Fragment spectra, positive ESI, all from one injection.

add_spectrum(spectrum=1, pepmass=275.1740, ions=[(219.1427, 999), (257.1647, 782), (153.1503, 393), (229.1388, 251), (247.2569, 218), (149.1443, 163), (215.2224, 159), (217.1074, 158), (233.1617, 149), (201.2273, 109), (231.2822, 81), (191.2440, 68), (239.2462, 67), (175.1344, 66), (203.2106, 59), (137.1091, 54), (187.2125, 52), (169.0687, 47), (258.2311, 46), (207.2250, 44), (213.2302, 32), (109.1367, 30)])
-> Best ion formula, uncertain: C16H23N2O2+. This scan alone may not settle the call. Retention 432 s.

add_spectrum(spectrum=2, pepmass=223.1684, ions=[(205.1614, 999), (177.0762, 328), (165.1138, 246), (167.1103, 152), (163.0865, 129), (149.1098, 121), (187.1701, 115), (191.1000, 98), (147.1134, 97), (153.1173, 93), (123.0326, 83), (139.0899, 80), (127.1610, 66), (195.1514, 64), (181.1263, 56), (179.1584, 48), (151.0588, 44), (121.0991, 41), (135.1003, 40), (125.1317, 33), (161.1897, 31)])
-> Best ion formula, uncertain: C14H23O2+. Retention 445 s.

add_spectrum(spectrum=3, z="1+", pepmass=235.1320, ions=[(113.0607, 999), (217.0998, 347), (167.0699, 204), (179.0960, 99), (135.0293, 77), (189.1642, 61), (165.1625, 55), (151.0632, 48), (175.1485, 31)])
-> The ion is C14H19O3+. This scan alone may not settle the call. Retention 449 s.

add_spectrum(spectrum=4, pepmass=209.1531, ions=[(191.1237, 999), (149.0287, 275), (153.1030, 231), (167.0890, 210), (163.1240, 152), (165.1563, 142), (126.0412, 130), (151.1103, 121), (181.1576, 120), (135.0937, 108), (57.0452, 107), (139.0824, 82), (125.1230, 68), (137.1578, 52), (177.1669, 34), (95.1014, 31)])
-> The ion is C13H21O2+. This scan alone may not settle the call. Some main peaks are unassigned, so the spectrum may be mixed. Retention 433 s.

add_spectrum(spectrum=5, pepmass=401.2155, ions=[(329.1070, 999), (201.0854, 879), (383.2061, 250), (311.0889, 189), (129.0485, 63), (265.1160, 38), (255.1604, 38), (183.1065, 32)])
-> The ion is C20H33O8+. This scan alone may not settle the call. Some main peaks are unassigned, so the spectrum may be mixed. Retention 451 s.

add_spectrum(spectrum=6, pepmass=219.1374, ions=[(219.1369, 999, "C14H19O2+ precursor"), (149.0594, 109, "C9H9O2+ (C5H10 lost)"), (192.1016, 79), (201.1269, 70, "C14H17O+ (H2O lost)"), (173.0957, 57, "C12H13O+ (C2H6O lost)"), (135.0801, 53, "C9H11O+ (C5H8O lost)"), (191.1064, 39, "C12H15O2+ (C2H4 lost)"), (191.0700, 24), (210.1121, 22), (175.1115, 21, "C12H15O+ (C2H4O lost)"), (149.0958, 19, "C10H13O+ (C4H6O lost)"), (145.0643, 17, "C10H9O+ (C4H10O lost)"), (177.1270, 17, "C12H17O+ (C2H2O lost)"), (201.0906, 15), (163.0750, 14, "C10H11O2+ (C4H8 lost)"), (135.0551, 14), (192.1211, 13), (147.0800, 12, "C10H11O+ (C4H8O lost)"), (177.0892, 12), (201.1631, 11), (136.0391, 11), (163.1112, 11, "C11H15O+ (C3H4O lost)"), (159.1164, 9, "C12H15+ (C2H4O2 lost)"), (97.0642, 8, "C6H9O+ (C8H10O lost)"), (161.0955, 8, "C11H13O+ (C3H6O lost)"), (191.1437, 8), (131.0851, 7, "C10H11+ (C4H8O2 lost)"), (161.1325, 7, "C12H17+ (C2H2O2 lost)")])
-> Ion C14H19O2+, likely [M+H]+ of C14H18O2; structure open. Estimated probability 0.88. Retention 438 s.

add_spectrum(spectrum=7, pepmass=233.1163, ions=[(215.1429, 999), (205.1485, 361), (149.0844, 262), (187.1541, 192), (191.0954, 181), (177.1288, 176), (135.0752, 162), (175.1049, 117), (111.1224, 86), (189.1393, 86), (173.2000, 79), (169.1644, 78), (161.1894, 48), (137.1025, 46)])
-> The ion is C14H17O3+. This scan alone may not settle the call. Some main peaks are unassigned, so the spectrum may be mixed. Retention 428 s.

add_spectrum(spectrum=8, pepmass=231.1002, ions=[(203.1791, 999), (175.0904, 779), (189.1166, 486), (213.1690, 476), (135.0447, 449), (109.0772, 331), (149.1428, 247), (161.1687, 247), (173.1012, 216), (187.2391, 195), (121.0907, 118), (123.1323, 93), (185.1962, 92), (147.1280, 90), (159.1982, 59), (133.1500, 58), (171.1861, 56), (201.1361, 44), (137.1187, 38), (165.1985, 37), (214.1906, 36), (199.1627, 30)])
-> The ion is C14H15O3+. This scan alone may not settle the call. Some main peaks are unassigned, so the spectrum may be mixed. Retention 447 s.

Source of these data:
Species: Homo sapiens
Acquired on: LTQ Orbitrap Velos
Preparation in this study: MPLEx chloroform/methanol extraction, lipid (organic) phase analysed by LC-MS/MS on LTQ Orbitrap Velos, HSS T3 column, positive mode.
Extract: MPLEx chloroform phase (lipids)
Time: 36 h
Material: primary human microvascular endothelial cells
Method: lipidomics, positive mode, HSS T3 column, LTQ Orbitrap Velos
Treatment: mock infection
Title: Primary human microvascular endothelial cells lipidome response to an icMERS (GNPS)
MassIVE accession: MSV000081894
